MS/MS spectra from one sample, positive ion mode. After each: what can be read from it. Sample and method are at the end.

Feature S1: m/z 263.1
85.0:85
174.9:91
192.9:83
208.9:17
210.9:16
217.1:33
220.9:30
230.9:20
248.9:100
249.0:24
Reads as inorganic or metal-containing ion.

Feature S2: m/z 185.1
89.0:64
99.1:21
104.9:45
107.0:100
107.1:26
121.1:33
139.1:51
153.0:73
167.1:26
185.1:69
Ion formula C10H17O3+; adduct and structure open.

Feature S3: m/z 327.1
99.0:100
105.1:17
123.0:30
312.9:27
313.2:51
Ion formula probably C14H24NaO7+. Another ion of the same compound would help confirm this.

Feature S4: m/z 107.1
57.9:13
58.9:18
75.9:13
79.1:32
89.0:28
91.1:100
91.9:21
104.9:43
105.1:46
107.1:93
Ion formula C8H11+; adduct and structure open.

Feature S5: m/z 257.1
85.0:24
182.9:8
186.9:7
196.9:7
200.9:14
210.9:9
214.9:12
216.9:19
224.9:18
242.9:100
Reads as inorganic or metal-containing ion.

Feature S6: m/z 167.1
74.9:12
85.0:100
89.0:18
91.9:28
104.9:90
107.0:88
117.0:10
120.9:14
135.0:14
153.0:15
Reads as inorganic or metal-containing ion.

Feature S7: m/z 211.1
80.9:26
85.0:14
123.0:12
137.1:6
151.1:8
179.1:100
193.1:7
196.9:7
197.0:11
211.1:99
Ion formula probably C10H20NaO3+.

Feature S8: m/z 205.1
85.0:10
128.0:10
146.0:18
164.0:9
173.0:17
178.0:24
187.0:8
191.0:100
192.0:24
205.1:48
Ion formula C10H14NaO3+; adduct and structure open. Another ion of the same compound would help confirm this.
